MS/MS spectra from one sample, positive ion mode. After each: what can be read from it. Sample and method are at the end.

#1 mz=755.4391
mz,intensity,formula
713.3906,6,C31H62NaO16+ loss of C3H6
714.3958,3,
755.4390,100,C34H68NaO16+ (precursor)
ID: Likely formula C34H68O16 ([M+Na]+, ion C34H68NaO16+). Another ion of the same compound would help confirm this. Estimated probability 0.91. Eluted at 3.8 min.

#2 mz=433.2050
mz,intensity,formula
83.0497,8,C5H7O+
89.0602,3,
101.0600,4,
103.0757,4,
111.0443,18,C6H7O2+
113.0598,3,
127.0753,5,C7H11O2+
129.0546,6,C6H9O3+
147.0650,2,
155.0701,100,
156.0734,9,
173.0807,25,C8H13O4+
174.0839,2,
199.0965,2,
201.1119,2,
217.1068,18,C10H17O5+
218.1102,2,
233.0529,11,C5H13O10+
261.1330,2,
333.1415,7,
345.1541,3,
389.1801,7,C18H29O9+ loss of C2H4O
433.2034,26,C20H33O10+ (precursor)
ID: Tentatively 1,4,7,14,17,20-hexaoxacyclohexacosane-8,13,21,26-tetrone, O=C1CCCCC(=O)OCCOCCOC(=O)CCCCC(=O)OCCOCCO1 (C20H32O10, [M+H]+). Class: Carboxylic acids and derivatives. Estimated probability 0.66. Eluted at 3.8 min.
Ranked candidates for C20H32O10 [M+H]+: 1,4,7,14,17,20-hexaoxacyclohexacosane-8,13,21,26-tetrone, O=C1CCCCC(=O)OCCOCCOC(=O)CCCCC(=O)OCCOCCO1, p=0.66; something else, p=0.34

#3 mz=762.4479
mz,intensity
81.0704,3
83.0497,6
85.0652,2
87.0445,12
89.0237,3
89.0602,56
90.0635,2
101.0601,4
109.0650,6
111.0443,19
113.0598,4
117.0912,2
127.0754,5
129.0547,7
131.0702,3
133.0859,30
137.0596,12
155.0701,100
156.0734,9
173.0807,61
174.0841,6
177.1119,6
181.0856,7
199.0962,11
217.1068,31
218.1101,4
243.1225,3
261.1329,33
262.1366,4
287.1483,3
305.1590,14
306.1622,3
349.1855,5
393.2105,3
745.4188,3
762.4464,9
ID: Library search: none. Formula: undetermined. By mass alone: 89.0602 C4H9O2+, 87.0445 C4H7O2+. Eluted at 3.8 min.

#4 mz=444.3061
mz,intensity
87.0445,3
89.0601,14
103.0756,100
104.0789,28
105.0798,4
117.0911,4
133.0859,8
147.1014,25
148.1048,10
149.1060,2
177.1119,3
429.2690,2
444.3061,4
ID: Ion formula probably C20H44NO9+. The selected precursor is its M+2 isotope peak. Estimated probability 0.62. Eluted at 3.8 min.

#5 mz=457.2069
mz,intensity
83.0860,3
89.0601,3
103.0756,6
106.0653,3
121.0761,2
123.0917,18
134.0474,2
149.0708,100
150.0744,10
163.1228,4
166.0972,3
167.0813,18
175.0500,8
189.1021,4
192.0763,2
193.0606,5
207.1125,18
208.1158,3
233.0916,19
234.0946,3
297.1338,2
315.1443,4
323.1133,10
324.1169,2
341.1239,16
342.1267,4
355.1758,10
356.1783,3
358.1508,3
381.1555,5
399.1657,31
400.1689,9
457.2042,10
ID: The ion is C20H34NaO10+. Another ion of the same compound would help confirm this. Much of the strong signal is not assigned to this ion. Eluted at 3.8 min.

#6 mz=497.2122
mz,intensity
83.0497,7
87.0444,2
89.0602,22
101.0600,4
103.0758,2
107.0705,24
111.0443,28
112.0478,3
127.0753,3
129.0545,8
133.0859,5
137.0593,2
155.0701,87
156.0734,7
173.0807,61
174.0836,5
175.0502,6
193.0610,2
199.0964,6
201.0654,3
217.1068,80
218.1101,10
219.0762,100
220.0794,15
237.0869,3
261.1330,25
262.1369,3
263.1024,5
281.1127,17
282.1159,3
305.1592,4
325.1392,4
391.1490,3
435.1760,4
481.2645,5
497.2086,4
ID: Reads as magnesium adduct ion (MgC17H37N4O9S+). Estimated probability 0.82. Eluted at 3.8 min.

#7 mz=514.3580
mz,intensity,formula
87.0445,5,C4H7O2+
89.0602,13,C4H9O2+
103.0757,100,C5H11O2+
104.0789,4,
107.0705,5,C4H11O3+
111.0442,4,C6H7O2+
117.0911,5,C6H13O2+
129.0908,2,
131.1068,2,
133.0857,7,
147.1014,32,C7H15O3+
148.1051,2,
155.0702,9,
173.0809,6,C8H13O4+
217.1068,15,C10H17O5+
219.0761,19,
220.0793,4,
261.1330,5,C12H21O6+
281.1130,7,
497.2111,5,
514.3578,47,C24H52NO10+ (precursor)
ID: Ion formula probably C24H52NO10+. Another ion of the same compound would help confirm this. Estimated probability 0.50. Eluted at 3.8 min.

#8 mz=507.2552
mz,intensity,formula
111.0456,1,C6H7O2+
155.0703,1,
507.2560,100,C22H44KO10+ (precursor)
ID: Likely formula C22H44O10 ([M+K]+, ion C22H44KO10+). Another ion of the same compound would help confirm this. Estimated probability 0.72. Eluted at 3.8 min.

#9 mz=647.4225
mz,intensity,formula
87.0446,11,C4H7O2+
87.0809,23,C5H11O+
89.0602,80,C4H9O2+
90.0645,3,
103.0757,100,C5H11O2+
104.0802,4,
117.0926,14,C6H13O2+
131.1067,26,C7H15O2+
133.0860,25,
147.1014,28,C7H15O3+
148.1071,3,
149.0728,3,
155.0702,7,
161.1194,2,
173.0832,2,
175.1353,7,
177.1148,6,
193.0971,4,
219.0764,5,
447.3558,3,
ID: Ion formula probably C30H63O14+. Estimated probability 0.55. Eluted at 3.8 min.
Ranked candidates for C30H62O14 [M+H]+: CCCOCCOCCOCCOCCOCCOCCOCCOCCOCCOCCOCCOCCOCCOC, p=0.08; COCCOCCOCCOCCOCCOCCOCCOCCOCCOCCOCCOCCOCCOC(C)C (in silico), p=0.04; something else, p=0.88

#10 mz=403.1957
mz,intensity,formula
83.0497,9,C5H7O+
89.0602,4,C4H9O2+
100.0522,6,
103.0757,4,C5H11O2+
111.0443,17,C6H7O2+
113.0599,3,
115.0755,3,
127.0754,6,C7H11O2+
129.0546,4,C6H9O3+
133.0859,2,
143.0702,3,
155.0701,100,
156.0734,10,
187.0963,21,C9H15O4+
188.0999,2,
359.1693,4,
403.1932,17,C19H31O9+ (precursor)
ID: Ion formula probably C19H31O9+. Another ion of the same compound would help confirm this. Estimated probability 0.81. Eluted at 3.9 min.

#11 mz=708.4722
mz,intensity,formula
84.0814,3,
87.0446,7,C4H7O2+
87.0810,27,C5H11O+
89.0602,82,C4H9O2+
90.0635,3,
103.0757,100,C5H11O2+
104.0791,5,
117.0912,17,C6H13O2+
129.1023,3,
131.1067,36,C7H15O2+
132.1101,3,
133.0859,18,
147.1014,33,C7H15O3+
148.1048,3,
161.1169,4,
175.1327,14,C9H19O3+
177.1122,6,C8H17O4+
193.0972,3,
219.0762,5,
447.3468,2,
561.2526,3,
708.4723,15,C32H70NO15+ (precursor)
ID: Likely formula C32H66O15 ([M+NH4]+, ion C32H70NO15+). Estimated probability 0.73. Eluted at 3.9 min.

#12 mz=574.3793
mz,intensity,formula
87.0446,6,C4H7O2+
87.0809,2,
89.0602,16,C4H9O2+
103.0757,100,C5H11O2+
104.0790,6,
117.0912,8,C6H13O2+
129.0910,2,
133.0859,8,
147.1015,26,C7H15O3+
177.1120,2,
574.3792,10,C26H56NO12+ (precursor)
ID: Tentatively C=CCOCCOCCOCCOCCOCCOCCOCCOCCOCCOCCOCCOC (C26H52O12, [M+NH4]+). Class: Organooxygen compounds. Estimated probability 0.50. Eluted at 3.9 min.
Ranked candidates for C26H52O12 [M+NH4]+: C=CCOCCOCCOCCOCCOCCOCCOCCOCCOCCOCCOCCOC, p=0.50; COCCOCCOCCOCCOCCOCCOCCOCCOCCOCCOC1CCCCO1, p=0.06; COCCOCCOCCOCCOCCOCCOCCOCCOCCOCCC(=O)OC(C)(C)C, p=0.05; something else, p=0.39

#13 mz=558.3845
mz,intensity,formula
87.0445,6,C4H7O2+
89.0602,15,C4H9O2+
103.0757,100,C5H11O2+
104.0790,5,
117.0913,7,C6H13O2+
129.0912,3,
133.0859,8,
147.1015,30,C7H15O3+
148.1049,2,
155.0701,6,
173.0806,3,
177.1122,2,
217.1067,2,
219.0766,7,
261.1335,4,C12H21O6+
281.1132,2,
558.3843,54,C26H56NO11+ (precursor)
ID: Likely formula C26H52O11 ([M+NH4]+, ion C26H56NO11+). Estimated probability 0.86. Eluted at 3.9 min.
Ranked candidates: COCCOCCOCCOCCOCCOCCOCCOCCOCCCCC(=O)OC(C)(C)C as [M+NH4]+ (in silico), p=0.08; CCCNCCOCCOCCOCCOCCOCCOCCOCCOCCOCCOCCOC as [M+H]+, p=0.07; COCCOCCOCCOCCOCCOCCOCCOCCOC(C)C(=O)OC(C)CC(C)C as [M+NH4]+, p=0.03; something else, p=0.82

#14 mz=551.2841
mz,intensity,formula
111.0456,1,C6H7O2+
155.0702,1,
173.0815,1,C8H13O4+
201.0788,1,
217.1068,1,C10H17O5+
273.0964,4,C12H17O7+
274.1046,1,
495.2796,1,
551.2823,100,C24H48KO11+ (precursor)
ID: Likely formula C24H48O11 ([M+K]+, ion C24H48KO11+). Another ion of the same compound would help confirm this. Estimated probability 0.85. Eluted at 3.9 min.

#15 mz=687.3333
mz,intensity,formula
83.0497,5,C5H7O+
89.0601,4,
101.0599,3,
111.0443,21,C6H7O2+
127.0755,3,
129.0546,6,C6H9O3+
149.0709,31,C8H9N2O+
155.0701,100,
156.0734,9,
173.0808,36,C8H13O4+
174.0841,3,
175.0502,5,C9H7N2O2+
175.0865,5,
193.0970,32,C10H13N2O2+
194.1006,3,
199.0963,4,C10H15O4+
213.1018,9,C13H13N2O+
215.1181,4,C13H15N2O+
217.1069,61,C10H17O5+
218.1101,7,
231.1125,6,C13H15N2O2+
241.0966,4,
255.1331,6,C12H19N2O4+
259.1074,33,C14H15N2O3+
260.1105,6,
261.1330,17,C12H21O6+
303.1334,5,C16H19N2O4+
365.1702,24,C18H25N2O6+
366.1737,6,
389.1804,7,
433.2065,31,
434.2099,9,
477.2332,4,
581.2706,5,C28H41N2O11+
582.2755,3,
687.3315,7,C32H51N2O14+ (precursor)
ID: Ion formula probably C32H51N2O14+. Estimated probability 0.85. Eluted at 3.9 min.

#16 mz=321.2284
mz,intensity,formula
75.1003,38,
83.0502,2,
87.0454,3,
89.0611,6,
100.0760,34,C5H10NO+
101.0610,2,
101.0803,2,
103.0757,12,C5H11O2+
111.0456,8,C6H7O2+
123.0934,3,
133.0876,3,
149.0730,3,C8H9N2O+
155.0723,13,
156.1754,5,C10H22N+
161.0729,2,
173.0810,15,C9H9N4+
175.0525,2,
191.0616,2,
199.0990,3,
204.1508,2,
214.2163,6,
217.1069,23,
234.1638,4,
247.1014,3,
248.1029,2,
248.1391,72,C13H18N3O2+ loss of C4H11N
249.1426,15,
250.0687,4,
261.1379,4,
265.1786,5,
296.1422,5,
321.2281,100,C17H29N4O2+ (precursor)
ID: [M+H]+ of C17H28N4O2; a weak lead is CCN(CC)C(=O)Nc1ccc(C)c(NC(=O)N(CC)CC)c1 or something close to it. Estimated probability 0.51. Eluted at 3.9 min.
Ranked candidates for C17H28N4O2 [M+H]+: CCN(CC)C(=O)Nc1ccc(C)c(NC(=O)N(CC)CC)c1, p=0.31; CCN(CC)C(=O)Nc1cccc(NC(=O)N(CC)CC)c1C, p=0.04; something else, p=0.65

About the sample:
Species: Homo sapiens
Acquired on: Q Exactive
Preparation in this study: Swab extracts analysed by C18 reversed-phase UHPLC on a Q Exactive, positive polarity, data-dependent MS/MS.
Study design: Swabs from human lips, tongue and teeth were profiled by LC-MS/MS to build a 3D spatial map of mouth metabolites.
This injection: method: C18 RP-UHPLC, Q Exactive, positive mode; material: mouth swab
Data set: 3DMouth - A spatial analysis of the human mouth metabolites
Keywords: Human, Swab, Mouth, Teeth
MassIVE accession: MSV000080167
